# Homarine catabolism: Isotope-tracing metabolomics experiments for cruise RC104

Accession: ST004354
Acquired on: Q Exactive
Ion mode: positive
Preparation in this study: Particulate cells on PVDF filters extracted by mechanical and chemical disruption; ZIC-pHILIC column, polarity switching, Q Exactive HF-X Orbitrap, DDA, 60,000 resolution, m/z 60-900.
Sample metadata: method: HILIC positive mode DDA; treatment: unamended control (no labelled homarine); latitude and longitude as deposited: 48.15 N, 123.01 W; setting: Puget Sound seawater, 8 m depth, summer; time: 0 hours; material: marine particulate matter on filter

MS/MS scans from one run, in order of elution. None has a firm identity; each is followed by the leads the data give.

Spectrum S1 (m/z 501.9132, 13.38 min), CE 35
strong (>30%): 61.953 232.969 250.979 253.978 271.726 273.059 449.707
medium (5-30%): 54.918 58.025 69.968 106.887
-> Likely inorganic or metal-containing ion.

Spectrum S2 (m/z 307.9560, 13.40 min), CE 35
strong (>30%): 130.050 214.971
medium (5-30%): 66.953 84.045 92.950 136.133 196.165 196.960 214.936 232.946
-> Likely inorganic or metal-containing ion.

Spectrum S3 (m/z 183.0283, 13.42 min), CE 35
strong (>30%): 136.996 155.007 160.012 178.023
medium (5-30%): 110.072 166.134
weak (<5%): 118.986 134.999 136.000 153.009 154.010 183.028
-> Unknown.

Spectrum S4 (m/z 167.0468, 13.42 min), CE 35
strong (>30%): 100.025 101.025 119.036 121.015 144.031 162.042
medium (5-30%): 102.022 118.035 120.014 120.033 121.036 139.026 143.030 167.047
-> Ion formula probably C5H12O4P+. Another ion of the same compound would help confirm this. Some main peaks are unassigned, so the spectrum may be mixed.

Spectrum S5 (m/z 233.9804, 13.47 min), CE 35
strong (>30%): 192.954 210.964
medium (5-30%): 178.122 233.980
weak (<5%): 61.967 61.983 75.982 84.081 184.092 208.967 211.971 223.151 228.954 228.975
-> Likely inorganic or metal-containing ion.

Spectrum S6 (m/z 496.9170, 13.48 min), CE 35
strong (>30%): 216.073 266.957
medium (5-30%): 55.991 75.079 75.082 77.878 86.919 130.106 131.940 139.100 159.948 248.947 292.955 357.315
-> Likely inorganic or metal-containing ion. This scan alone may not settle the call.

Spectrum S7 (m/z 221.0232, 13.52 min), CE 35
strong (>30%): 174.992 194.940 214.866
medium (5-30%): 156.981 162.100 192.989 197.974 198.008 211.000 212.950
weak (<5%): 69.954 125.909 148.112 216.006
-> Likely inorganic or metal-containing ion.

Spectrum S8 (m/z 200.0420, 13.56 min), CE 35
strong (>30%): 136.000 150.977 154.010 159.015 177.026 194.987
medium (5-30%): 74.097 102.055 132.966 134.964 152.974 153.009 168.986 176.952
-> No annotation.

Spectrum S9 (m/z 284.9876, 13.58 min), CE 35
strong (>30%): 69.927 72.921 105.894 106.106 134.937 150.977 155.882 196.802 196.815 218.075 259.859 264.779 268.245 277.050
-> Likely inorganic or metal-containing ion.

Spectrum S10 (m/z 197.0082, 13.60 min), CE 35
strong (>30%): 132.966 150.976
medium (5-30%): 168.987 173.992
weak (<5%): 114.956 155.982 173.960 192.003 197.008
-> Likely inorganic or metal-containing ion.

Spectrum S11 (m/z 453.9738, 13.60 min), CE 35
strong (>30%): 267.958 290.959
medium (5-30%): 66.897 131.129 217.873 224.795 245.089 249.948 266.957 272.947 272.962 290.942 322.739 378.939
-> Likely inorganic or metal-containing ion.

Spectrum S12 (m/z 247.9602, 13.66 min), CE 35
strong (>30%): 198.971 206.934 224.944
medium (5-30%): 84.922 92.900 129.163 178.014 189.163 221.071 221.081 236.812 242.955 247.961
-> Likely inorganic or metal-containing ion.

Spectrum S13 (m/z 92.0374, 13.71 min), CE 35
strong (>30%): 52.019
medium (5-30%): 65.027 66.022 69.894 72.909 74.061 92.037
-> Precursor loses HCN to 65.027.

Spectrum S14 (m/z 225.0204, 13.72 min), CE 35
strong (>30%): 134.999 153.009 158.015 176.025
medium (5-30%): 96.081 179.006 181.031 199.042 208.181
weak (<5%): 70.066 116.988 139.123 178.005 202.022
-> Precursor loses CO2 to 181.031.

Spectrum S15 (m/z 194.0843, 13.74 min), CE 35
strong (>30%): 72.081 [C4H10N+ (C3H6O3S lost)] 135.044 194.085 [precursor]
medium (5-30%): 58.066 [C3H8N+ (C4H8O3S lost)] 71.074 123.011 [C3H7O3S+ (C4H9N lost)] 147.080
weak (<5%): 59.050 70.066 141.022 145.126 148.046 149.060 171.061
-> Ion formula probably C7H16NO3S+.

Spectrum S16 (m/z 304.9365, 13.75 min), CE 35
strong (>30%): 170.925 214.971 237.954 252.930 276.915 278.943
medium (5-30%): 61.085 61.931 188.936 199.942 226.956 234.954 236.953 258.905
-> Likely inorganic or metal-containing ion.

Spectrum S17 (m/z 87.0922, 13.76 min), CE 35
strong (>30%): 70.066 [C4H8N+ (NH3 lost)]
medium (5-30%): 87.092 [precursor]
weak (<5%): 53.039 58.066
-> Ion C4H11N2+, likely [M+H]+ of C4H10N2; structure open.

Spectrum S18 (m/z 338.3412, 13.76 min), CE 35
strong (>30%): 69.071 [C5H9+] 83.086 [C6H11+] 338.341 [precursor]
medium (5-30%): 57.071 [C4H9+] 71.086 [C5H11+] 81.071 [C6H9+] 95.086 [C7H11+] 97.102 [C7H13+] 121.101 [C9H13+] 135.117 [C10H15+] 213.981 288.939 303.304 321.315
-> Likely the lipid FA 22:1 amide (C22H43NO, [M+H]+).

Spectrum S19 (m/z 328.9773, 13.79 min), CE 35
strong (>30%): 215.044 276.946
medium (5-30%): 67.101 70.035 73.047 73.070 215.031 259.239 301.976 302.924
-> Likely inorganic or metal-containing ion. This scan alone may not settle the call.

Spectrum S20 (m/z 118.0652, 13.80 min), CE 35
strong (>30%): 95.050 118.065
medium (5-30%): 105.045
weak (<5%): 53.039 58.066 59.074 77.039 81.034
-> Ion formula probably C8H8N+.

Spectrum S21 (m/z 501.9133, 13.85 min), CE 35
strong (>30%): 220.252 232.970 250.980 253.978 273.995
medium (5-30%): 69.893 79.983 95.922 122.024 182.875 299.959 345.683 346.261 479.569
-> Likely inorganic or metal-containing ion.

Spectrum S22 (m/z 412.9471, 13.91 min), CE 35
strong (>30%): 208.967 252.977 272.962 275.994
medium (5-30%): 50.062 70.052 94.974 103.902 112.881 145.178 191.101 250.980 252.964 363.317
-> Likely inorganic or metal-containing ion.

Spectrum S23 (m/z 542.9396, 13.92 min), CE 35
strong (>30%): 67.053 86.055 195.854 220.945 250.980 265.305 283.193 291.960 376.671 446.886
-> Likely inorganic or metal-containing ion.

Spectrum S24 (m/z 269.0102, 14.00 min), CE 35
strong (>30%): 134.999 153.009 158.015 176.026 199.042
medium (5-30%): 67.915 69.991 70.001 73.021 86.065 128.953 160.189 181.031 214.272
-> Likely metal adduct ion.

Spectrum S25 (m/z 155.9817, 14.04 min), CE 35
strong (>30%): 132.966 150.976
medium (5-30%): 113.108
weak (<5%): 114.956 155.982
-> Likely inorganic or metal-containing ion.

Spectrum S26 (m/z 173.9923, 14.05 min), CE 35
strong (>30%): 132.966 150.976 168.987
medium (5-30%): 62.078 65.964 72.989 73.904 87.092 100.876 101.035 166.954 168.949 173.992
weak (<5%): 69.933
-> Likely inorganic or metal-containing ion.

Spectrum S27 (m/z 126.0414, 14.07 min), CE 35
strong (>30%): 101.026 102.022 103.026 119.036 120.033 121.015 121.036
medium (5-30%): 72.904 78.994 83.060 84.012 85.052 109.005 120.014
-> No annotation.

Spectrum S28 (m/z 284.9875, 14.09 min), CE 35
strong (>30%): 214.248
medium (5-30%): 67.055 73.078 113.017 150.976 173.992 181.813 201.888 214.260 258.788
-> Likely inorganic or metal-containing ion. This scan alone may not settle the call.

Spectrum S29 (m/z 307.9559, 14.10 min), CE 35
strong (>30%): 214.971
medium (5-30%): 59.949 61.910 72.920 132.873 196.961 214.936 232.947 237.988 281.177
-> Likely inorganic or metal-containing ion.
